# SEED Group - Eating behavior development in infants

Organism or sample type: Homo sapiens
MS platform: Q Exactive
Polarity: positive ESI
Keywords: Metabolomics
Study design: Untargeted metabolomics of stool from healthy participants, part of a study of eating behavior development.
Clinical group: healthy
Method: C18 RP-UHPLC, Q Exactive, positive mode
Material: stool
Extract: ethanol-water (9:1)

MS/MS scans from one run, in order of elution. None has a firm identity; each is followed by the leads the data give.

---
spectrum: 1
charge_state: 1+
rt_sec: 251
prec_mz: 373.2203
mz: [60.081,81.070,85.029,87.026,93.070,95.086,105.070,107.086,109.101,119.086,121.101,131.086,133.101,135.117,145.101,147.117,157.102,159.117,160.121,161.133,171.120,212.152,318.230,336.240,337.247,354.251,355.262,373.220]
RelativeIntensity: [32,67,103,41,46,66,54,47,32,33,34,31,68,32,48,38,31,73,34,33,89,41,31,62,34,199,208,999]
annotation: [null,"C6H9+","C4H5O2+",null,"C7H9+","C7H11+","C8H9+","C8H11+","C8H13+","C9H11+","C9H13+","C10H11+",null,"C10H15+","C11H13+","C11H15+","C12H13+","C12H15+",null,"C12H17+",null,null,null,null,null,null,null,"C19H33O7+ (precursor)"]
Annotation: Tentative composition C19H33O7+. This spectrum alone may not be enough to confirm it. Confidence 0.61.

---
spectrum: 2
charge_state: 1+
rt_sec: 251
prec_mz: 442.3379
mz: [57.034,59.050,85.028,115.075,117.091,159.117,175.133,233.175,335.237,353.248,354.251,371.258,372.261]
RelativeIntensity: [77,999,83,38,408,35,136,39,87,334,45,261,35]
annotation: ["C3H5O+","C3H7O+","C4H5O2+",null,"C6H13O2+",null,"C9H19O3+",null,null,null,null,null,null]
Annotation: Tentatively PPG (7), CC(O)COC(C)COC(C)COC(C)COC(C)COC(C)COC(C)CO (C21H44O8, [M+NH4]+). Another ion of the same compound would help confirm this. Confidence 0.55.

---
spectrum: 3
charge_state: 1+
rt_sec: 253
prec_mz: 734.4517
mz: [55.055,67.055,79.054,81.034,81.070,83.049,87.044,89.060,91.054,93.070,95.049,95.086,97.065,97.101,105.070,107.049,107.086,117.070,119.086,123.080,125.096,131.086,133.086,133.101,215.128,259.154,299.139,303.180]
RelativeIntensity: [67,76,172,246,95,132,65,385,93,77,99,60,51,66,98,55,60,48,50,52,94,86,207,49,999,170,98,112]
annotation: ["C4H7+","C5H7+","C6H7+","C5H5O+","C6H9+","C5H7O+","C4H7O2+","C4H9O2+","C7H7+","C7H9+","C6H7O+","C7H11+","C6H9O+","C7H13+","C8H9+","C7H7O+","C8H11+","C9H9+","C9H11+","C8H11O+","C8H13O+","C10H11+",null,null,"C11H19O4+","C13H23O5+",null,"C15H27O6+"]
Annotation: Likely formula C33H64O16 ([M+NH4]+, ion C33H68NO16+). A better scan would help confirm this. Confidence 0.79.

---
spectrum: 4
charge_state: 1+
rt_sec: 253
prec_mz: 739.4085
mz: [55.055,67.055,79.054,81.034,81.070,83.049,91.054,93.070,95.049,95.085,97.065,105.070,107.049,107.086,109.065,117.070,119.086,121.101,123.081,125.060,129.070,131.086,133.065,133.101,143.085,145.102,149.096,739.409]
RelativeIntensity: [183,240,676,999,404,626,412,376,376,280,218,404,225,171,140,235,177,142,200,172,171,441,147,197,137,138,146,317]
annotation: ["C4H7+","C5H7+","C6H7+","C5H5O+","C6H9+","C5H7O+","C7H7+","C7H9+","C6H7O+","C7H11+","C6H9O+","C8H9+","C7H7O+","C8H11+","C7H9O+","C9H9+","C9H11+","C9H13+","C8H11O+","C7H9O2+","C10H9+","C10H11+","C9H9O+",null,"C11H11+","C11H13+","C10H13O+","C33H64NaO16+ (precursor)"]
Annotation: Likely formula C33H64O16 ([M+Na]+, ion C33H64NaO16+). Another ion of the same compound would help confirm this. Confidence 0.84.

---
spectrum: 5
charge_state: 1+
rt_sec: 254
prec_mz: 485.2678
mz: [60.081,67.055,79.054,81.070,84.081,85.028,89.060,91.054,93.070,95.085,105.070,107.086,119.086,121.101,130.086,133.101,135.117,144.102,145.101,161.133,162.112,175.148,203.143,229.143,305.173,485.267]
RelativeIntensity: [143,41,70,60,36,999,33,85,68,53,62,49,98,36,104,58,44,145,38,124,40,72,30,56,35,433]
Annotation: Low-mass fragments fit 161.133 C12H17+, 144.102 C7H14NO2+, 130.086 C6H12NO2+, 119.086 C9H11+, 105.070 C8H9+, 95.085 C7H11+, 93.070 C7H9+, 91.054 C7H7+, 85.028 C4H5O2+, 81.070 C6H9+, 79.054 C6H7+, 60.081 C3H10N+. Often a marker: 85.028 (the acylcarnitine marker); isomers are possible. Formula candidates: C24H41N2O6S+, score 0.32. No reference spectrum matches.

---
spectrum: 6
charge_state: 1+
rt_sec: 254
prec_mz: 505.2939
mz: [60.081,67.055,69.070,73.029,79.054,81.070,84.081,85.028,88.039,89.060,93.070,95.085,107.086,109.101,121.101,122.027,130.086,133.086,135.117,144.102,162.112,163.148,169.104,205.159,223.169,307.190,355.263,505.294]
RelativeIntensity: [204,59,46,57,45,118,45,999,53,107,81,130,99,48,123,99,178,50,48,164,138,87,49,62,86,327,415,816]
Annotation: Low-mass fragments fit 163.148 C12H19+, 162.112 C7H16NO3+, 144.102 C7H14NO2+, 130.086 C6H12NO2+, 121.101 C9H13+, 107.086 C8H11+, 95.085 C7H11+, 93.070 C7H9+, 89.060 C4H9O2+, 88.039 C3H6NO2+, 85.028 C4H5O2+, 81.070 C6H9+, 73.029 C3H5O2+, 67.055 C5H7+, 60.081 C3H10N+. Often a marker: 85.028 (the acylcarnitine marker); isomers are possible. Formula: undetermined. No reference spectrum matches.

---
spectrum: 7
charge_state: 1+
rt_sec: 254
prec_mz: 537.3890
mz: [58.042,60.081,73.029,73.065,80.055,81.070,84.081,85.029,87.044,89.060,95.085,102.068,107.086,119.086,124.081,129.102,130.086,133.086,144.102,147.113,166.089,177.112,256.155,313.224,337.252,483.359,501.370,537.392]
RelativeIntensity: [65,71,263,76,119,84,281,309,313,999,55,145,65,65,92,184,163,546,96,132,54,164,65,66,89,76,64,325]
annotation: [null,"C3H10N+","C3H5O2+","C4H9O+",null,"C6H9+","C5H10N+","C4H5O2+","C4H7O2+",null,"C7H11+",null,"C8H11+","C9H11+",null,"C6H13N2O+","C6H12NO2+",null,"C7H14NO2+","C6H15N2O2+",null,null,"C13H22NO4+",null,null,"C30H47N2O3+ loss of 3 H2O","C30H49N2O4+ loss of 2 H2O","C30H53N2O6+ (precursor)"]
Annotation: Tentatively Lys-CA, CC(CCC(=O)NC(CCCCN)C(=O)O)C1CCC2C3C(O)CC4CC(O)CCC4(C)C3CC(O)C12C or a related isomer (C30H52N2O6, [M+H]+). Confidence 0.55.

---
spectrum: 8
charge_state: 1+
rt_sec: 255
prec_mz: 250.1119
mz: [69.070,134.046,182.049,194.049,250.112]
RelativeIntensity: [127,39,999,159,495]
annotation: ["C5H9+",null,"C6H8N5S+ loss of C5H8","C7H8N5S+ loss of C4H8","C11H16N5S+ (precursor)"]
Annotation: Tentatively N-(3-methylbut-2-enyl)-2-methylsulfanyl-7H-purin-6-amine, CSc1nc(NCC=C(C)C)c2[nH]cnc2n1 (C11H15N5S, [M+H]+). Confidence 0.62.
Ranked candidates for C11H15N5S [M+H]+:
N-(3-methylbut-2-enyl)-2-methylsulfanyl-7H-purin-6-amine, CSc1nc(NCC=C(C)C)c2[nH]cnc2n1, p=0.62
other, p=0.38

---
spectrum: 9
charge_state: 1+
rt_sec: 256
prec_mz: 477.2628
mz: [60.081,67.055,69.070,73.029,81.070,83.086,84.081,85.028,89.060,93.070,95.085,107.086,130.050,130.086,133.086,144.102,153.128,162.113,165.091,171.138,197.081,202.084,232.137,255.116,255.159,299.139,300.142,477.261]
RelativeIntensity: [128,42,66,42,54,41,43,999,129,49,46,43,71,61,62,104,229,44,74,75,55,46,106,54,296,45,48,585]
annotation: ["C3H10N+","C5H7+","C5H9+","C3H5O2+","C6H9+","C6H11+","C5H10N+","C4H5O2+","C4H9O2+","C7H9+","C7H11+","C8H11+","C5H8NO3+","C6H12NO2+",null,"C7H14NO2+","C10H17O+","C7H16NO3+","C10H13O2+","C10H19O2+","C10H13O4+",null,"C11H22NO2S+",null,"C14H23O4+",null,null,"C22H41N2O7S+ (precursor)"]
Annotation: Likely formula C22H40N2O7S ([M+H]+, ion C22H41N2O7S+). Confidence 0.82.
Ranked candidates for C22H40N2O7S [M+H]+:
CCCCCCCC(CC(=O)OC(CC(=O)[O-])C[N+](C)(C)C)SCC(NC(C)=O)C(=O)O (in silico), p=0.13
other, p=0.87

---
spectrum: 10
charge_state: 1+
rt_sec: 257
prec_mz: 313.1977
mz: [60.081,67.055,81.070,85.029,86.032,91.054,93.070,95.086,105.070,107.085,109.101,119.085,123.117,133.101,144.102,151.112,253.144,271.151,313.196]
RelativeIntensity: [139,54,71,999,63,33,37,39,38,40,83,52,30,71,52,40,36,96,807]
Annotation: Low-mass fragments fit 119.085 C9H11+, 109.101 C8H13+, 85.029 C4H5O2+, 81.070 C6H9+, 67.055 C5H7+, 60.081 C3H10N+. Often a marker: 85.029 (the acylcarnitine marker); isomers are possible. Formula: undetermined. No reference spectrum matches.

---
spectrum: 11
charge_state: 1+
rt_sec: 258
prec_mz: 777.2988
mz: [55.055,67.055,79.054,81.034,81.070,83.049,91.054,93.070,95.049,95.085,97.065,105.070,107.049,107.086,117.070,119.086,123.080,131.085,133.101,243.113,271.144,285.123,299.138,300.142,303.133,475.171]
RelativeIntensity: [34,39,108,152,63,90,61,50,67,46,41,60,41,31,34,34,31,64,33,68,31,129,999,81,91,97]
annotation: [null,null,"C6H7+","C5H5O+","C6H9+","C5H7O+","C7H7+","C7H9+","C6H7O+","C7H11+","C6H9O+","C8H9+","C7H7O+",null,null,null,null,"C10H11+",null,"C14H15N2O2+",null,"C16H17N2O3+","C17H19N2O3+",null,"C16H19N2O4+","C23H27N2O9+"]
Annotation: Tentative composition C39H45N4O13+. A better scan would help confirm this. Confidence 0.71.

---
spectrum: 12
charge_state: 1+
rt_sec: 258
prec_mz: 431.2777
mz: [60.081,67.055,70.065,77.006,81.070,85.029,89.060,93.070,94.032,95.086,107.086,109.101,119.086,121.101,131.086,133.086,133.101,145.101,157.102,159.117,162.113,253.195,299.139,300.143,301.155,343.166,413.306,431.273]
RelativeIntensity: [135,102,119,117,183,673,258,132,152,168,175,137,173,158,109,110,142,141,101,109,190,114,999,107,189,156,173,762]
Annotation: Low-mass fragments fit 162.113 C7H16NO3+, 159.117 C12H15+, 157.102 C12H13+, 145.101 C11H13+, 131.086 C10H11+, 121.101 C9H13+, 119.086 C9H11+, 109.101 C8H13+, 107.086 C8H11+, 95.086 C7H11+, 93.070 C7H9+, 89.060 C4H9O2+, 85.029 C4H5O2+, 81.070 C6H9+, 70.065 C4H8N+, 67.055 C5H7+, 60.081 C3H10N+. Often a marker: 89.060 (polyethylene glycol unit), 85.029 (the acylcarnitine marker); isomers are possible. Formula: undetermined. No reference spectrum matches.

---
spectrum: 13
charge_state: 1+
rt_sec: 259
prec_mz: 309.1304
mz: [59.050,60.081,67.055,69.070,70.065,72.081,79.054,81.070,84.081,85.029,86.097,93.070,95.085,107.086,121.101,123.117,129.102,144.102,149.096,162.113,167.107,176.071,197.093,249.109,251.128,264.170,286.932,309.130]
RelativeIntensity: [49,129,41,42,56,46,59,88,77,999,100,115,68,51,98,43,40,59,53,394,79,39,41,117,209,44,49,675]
annotation: ["C3H7O+",null,"C5H7+","C5H9+",null,null,"C6H7+","C6H9+",null,"C4H5O2+",null,"C7H9+","C7H11+","C8H11+","C9H13+","C9H15+",null,null,"C10H13O+",null,"C10H15O2+",null,null,"C12H18NaO4+ loss of C2H4O2","C14H19O4+ loss of H3NaO2",null,null,"C14H22NaO6+ (precursor)"]
Annotation: Likely formula C14H22O6 ([M+Na]+, ion C14H22NaO6+). Confidence 0.76.

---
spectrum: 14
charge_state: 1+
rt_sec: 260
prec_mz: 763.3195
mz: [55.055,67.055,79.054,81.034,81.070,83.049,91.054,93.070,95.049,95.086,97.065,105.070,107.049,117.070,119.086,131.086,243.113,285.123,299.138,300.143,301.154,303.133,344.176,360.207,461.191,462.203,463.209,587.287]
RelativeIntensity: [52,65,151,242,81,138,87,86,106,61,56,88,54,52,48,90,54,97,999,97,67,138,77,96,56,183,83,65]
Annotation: Low-mass fragments fit 131.086 C10H11+, 117.070 C9H9+, 107.049 C7H7O+, 105.070 C8H9+, 97.065 C6H9O+, 95.086 C7H11+, 95.049 C6H7O+, 93.070 C7H9+, 91.054 C7H7+, 83.049 C5H7O+, 81.070 C6H9+, 81.034 C5H5O+, 79.054 C6H7+, 67.055 C5H7+, 55.055 C4H7+. Formula: undetermined. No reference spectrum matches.

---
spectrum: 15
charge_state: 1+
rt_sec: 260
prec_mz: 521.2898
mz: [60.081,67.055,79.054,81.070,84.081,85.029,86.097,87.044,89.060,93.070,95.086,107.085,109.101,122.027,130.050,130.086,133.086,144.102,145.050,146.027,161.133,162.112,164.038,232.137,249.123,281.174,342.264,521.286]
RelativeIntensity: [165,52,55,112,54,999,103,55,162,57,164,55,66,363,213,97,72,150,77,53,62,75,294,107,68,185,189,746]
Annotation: Low-mass fragments fit 162.112 C7H16NO3+, 161.133 C12H17+, 145.050 C6H9O4+, 144.102 C7H14NO2+, 130.086 C6H12NO2+, 130.050 C5H8NO3+, 109.101 C8H13+, 107.085 C8H11+, 95.086 C7H11+, 93.070 C7H9+, 89.060 C4H9O2+, 87.044 C4H7O2+, 86.097 C5H12N+, 85.029 C4H5O2+, 84.081 C5H10N+, 81.070 C6H9+, 79.054 C6H7+, 67.055 C5H7+, 60.081 C3H10N+. Often a marker: 89.060 (polyethylene glycol unit), 85.029 (the acylcarnitine marker); isomers are possible. Formula: undetermined. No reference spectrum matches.

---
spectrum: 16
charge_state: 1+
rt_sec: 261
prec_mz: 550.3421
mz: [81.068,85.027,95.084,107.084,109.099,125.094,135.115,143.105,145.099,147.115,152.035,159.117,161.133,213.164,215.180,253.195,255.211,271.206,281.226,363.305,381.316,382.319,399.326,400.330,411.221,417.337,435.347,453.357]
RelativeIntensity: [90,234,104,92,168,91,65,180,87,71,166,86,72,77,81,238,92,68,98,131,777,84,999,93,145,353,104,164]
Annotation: Tentative composition C27H52NO8S+. A better scan would help confirm this.

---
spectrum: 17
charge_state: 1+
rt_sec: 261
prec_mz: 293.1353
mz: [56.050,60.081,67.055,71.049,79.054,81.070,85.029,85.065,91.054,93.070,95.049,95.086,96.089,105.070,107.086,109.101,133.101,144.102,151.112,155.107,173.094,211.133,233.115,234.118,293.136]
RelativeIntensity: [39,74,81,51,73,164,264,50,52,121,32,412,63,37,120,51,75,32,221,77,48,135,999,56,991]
annotation: [null,null,"C5H7+","C4H7O+","C6H7+","C6H9+","C4H5O2+","C5H9O+","C7H7+","C7H9+",null,"C7H11+",null,null,"C8H11+","C8H13+",null,null,"C10H15O+","C9H15O2+","C10H14NaO+","C12H19O3+ loss of C2H3NaO2","C12H18NaO3+ loss of C2H4O2",null,"C14H22NaO5+ (precursor)"]
Annotation: Tentative composition C14H22NaO5+. Confidence 0.69.

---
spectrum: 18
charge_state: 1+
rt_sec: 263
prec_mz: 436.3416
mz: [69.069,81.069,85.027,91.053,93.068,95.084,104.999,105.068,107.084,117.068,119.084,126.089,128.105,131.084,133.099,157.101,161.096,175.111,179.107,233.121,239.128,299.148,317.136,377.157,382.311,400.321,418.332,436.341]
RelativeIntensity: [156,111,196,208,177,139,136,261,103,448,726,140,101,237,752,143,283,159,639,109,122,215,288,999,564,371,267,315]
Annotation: Tentative composition C26H46NO4+. A better scan would help confirm this. Much of the strong signal is not assigned to this ion.

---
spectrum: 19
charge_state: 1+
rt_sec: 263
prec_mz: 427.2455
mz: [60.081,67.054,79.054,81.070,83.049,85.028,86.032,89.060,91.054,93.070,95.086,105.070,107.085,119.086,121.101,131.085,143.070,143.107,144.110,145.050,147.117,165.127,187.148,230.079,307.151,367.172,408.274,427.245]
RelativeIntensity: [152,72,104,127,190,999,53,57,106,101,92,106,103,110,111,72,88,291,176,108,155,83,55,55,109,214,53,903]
annotation: [null,"C5H7+","C6H7+","C6H9+","C5H7O+","C4H5O2+",null,null,"C7H7+","C7H9+","C7H11+","C8H9+","C8H11+","C9H11+","C9H13+","C10H11+","C7H11O3+","C8H15O2+",null,"C6H9O4+","C11H15+","C11H17O+","C14H19+",null,"C15H24NaO5+",null,null,"C24H36NaO5+ (precursor)"]
Annotation: Tentative composition C24H36NaO5+. Confidence 0.59.
